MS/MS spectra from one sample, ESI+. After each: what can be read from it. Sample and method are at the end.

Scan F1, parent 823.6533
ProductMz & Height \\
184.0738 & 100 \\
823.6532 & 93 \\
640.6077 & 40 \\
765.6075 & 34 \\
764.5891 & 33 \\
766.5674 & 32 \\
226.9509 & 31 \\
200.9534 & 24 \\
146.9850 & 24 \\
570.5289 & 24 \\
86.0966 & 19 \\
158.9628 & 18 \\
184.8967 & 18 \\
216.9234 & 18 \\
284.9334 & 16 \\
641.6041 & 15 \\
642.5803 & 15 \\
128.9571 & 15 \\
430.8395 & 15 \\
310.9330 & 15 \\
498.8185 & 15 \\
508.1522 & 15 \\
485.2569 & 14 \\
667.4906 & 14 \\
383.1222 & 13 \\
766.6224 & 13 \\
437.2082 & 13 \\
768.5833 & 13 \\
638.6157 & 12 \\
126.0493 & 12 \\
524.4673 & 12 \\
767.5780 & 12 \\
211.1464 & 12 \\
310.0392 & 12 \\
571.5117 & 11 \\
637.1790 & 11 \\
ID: Tentatively the lipid PS O-38:0 (C44H88NO9P, [M+NH4]+). Estimated probability 0.58. RT = 6.6 min.
Peak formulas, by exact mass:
823.6532: C44H92N2O9P+ precursor
765.6075: C41H86N2O8P+ loss of C3H6O
667.4906: C35H72O9P+
642.5803: C42H76NO3+
641.6041: C40H81O5+
524.4673: C32H62NO4+
211.1464: C9H24O3P+
184.0738: C5H15NO4P+
146.9850: C4H4O4P+
86.0966: C5H12N+

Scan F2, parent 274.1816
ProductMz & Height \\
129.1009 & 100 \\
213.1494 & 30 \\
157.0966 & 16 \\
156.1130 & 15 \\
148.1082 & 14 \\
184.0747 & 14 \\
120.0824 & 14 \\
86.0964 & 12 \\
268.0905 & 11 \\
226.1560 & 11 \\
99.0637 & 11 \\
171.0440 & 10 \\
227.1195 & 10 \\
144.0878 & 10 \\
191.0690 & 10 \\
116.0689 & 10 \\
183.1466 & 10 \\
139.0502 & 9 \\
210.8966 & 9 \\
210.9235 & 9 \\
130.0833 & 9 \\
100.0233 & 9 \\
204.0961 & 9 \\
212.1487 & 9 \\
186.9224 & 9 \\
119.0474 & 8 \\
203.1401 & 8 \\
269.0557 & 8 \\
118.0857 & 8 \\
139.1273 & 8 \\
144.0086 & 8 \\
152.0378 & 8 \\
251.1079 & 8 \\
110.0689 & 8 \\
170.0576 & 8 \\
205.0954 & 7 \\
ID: Small ions: 118.0857 C5H12NO2+, 86.0964 C5H12N+. RT = 1.8 min

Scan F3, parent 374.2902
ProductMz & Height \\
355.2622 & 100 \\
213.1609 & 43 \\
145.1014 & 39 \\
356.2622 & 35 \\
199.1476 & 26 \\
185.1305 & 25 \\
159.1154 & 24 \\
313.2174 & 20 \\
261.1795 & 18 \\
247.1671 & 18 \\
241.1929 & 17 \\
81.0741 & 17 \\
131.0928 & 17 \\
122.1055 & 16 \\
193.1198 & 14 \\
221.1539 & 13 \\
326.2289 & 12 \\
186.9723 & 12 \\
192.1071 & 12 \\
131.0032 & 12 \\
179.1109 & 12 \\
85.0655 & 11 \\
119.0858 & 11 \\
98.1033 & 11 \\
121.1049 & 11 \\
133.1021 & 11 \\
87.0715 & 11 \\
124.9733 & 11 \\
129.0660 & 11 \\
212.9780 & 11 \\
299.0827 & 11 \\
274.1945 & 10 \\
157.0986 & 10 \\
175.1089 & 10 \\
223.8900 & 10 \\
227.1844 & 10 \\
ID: Small ions: 145.1014 C11H13+, 129.0660 C5H9N2O2+, 119.0858 C9H11+, 85.0655 C5H9O+. RT = 5.7 min

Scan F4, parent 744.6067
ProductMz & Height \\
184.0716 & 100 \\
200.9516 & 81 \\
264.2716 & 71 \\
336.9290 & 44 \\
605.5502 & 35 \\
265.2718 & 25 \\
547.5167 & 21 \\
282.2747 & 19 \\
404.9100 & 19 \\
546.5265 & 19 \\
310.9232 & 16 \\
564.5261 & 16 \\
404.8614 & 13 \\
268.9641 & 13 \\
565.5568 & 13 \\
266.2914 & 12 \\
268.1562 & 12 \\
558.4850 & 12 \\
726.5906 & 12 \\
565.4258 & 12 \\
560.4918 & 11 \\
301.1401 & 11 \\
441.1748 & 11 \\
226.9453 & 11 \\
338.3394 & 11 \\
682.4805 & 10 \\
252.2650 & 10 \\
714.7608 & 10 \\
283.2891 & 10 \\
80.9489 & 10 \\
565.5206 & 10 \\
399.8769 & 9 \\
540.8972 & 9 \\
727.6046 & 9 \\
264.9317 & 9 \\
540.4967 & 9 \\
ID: Tentative composition C41H83N3O6P+. A better scan would help confirm this. Much of the strong signal is not assigned to this ion. RT = 6.6 min

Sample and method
Mass spectrometer: maXis
Preparation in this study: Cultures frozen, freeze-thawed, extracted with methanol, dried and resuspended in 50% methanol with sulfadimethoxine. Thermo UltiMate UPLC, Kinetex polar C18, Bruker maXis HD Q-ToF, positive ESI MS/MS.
Extract: methanol
Time: 72 h anaerobic incubation
Medium: fecal culture medium with bile salts
Run type: medium control
Strain: Fusobacterium nucleatum CTI_01
Method: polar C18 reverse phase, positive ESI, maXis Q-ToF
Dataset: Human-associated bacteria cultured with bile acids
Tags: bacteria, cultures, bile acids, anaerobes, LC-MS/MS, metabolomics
